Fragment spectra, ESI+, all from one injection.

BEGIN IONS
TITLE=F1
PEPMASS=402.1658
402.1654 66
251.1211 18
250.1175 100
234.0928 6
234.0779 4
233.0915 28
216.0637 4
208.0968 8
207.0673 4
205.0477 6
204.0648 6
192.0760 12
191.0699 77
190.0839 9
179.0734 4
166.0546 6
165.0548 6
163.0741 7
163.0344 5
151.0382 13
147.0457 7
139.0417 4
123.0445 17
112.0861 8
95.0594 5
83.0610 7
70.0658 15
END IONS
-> Likely formula C20H23N3O6 ([M+H]+, ion C20H24N3O6+). (p = 0.77). Retention 3.4 min.
Annotated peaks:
- 402.1654 C20H24N3O6+ precursor
- 250.1175 C12H16N3O3+
- 233.0915 C12H13N2O3+
- 216.0637 C12H10NO3+
- 208.0968 C11H14NO3+
- 204.0648 C11H10NO3+
- 191.0699 C11H11O3+
- 165.0548 C9H9O3+
- 163.0741 C10H11O2+
- 163.0344 C4H7N2O5+
- 151.0382 C8H7O3+
- 123.0445 C7H7O2+
- 112.0861 C5H10N3+
- 95.0594 C5H7N2+
- 83.0610 C4H7N2+
- 70.0658 C4H8N+

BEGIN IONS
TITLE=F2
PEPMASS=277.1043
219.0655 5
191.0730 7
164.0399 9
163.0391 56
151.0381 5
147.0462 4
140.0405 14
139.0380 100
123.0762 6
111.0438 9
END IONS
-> No formula scored well. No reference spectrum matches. Retention 3.2 min.

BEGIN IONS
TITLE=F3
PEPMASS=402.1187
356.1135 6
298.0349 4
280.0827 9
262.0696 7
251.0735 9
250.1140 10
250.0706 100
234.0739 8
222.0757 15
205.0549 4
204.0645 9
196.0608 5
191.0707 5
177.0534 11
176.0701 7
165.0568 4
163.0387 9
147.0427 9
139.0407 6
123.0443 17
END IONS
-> Likely formula C20H19NO8 ([M+H]+, ion C20H20NO8+). (p = 0.74). Retention 3.4 min.
Annotated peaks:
- 356.1135 C19H18NO6+ loss of CH2O2
- 298.0349 C15H8NO6+
- 280.0827 C13H14NO6+
- 262.0696 C13H12NO5+
- 250.0706 C12H12NO5+
- 234.0739 C12H12NO4+
- 222.0757 C11H12NO4+
- 204.0645 C11H10NO3+
- 196.0608 C9H10NO4+
- 191.0707 C11H11O3+
- 177.0534 C10H9O3+
- 176.0701 C10H10NO2+
- 163.0387 C9H7O3+
- 147.0427 C9H7O2+
- 123.0443 C7H7O2+
Candidates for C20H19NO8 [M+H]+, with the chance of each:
- 0.14 O=C(O)C1CCC(=O)N1c1cc(O)cc2c1CC(O)C(c1ccc(O)c(O)c1)O2 (in silico)
- 0.03 O=C(O)C1=CCC(c2c(O)cc(O)c3c2OC(c2ccc(O)c(O)c2)C(O)C3)N1 (in silico)
- 0.83 not listed

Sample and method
Source given for the study: food metagenome
Instrument: maXis
Study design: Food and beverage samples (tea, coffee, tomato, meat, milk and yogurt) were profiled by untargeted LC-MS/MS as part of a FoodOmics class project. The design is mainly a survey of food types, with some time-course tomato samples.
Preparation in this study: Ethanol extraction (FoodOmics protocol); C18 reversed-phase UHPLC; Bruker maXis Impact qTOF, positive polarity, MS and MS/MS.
Sample: extract: ethanol; method: C18 reversed-phase UHPLC, maXis Impact, positive mode; material: Pu'er tea
Project: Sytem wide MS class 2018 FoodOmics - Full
Keywords: GFOP, MS course project, food, beverage, tomato, tea
Accession: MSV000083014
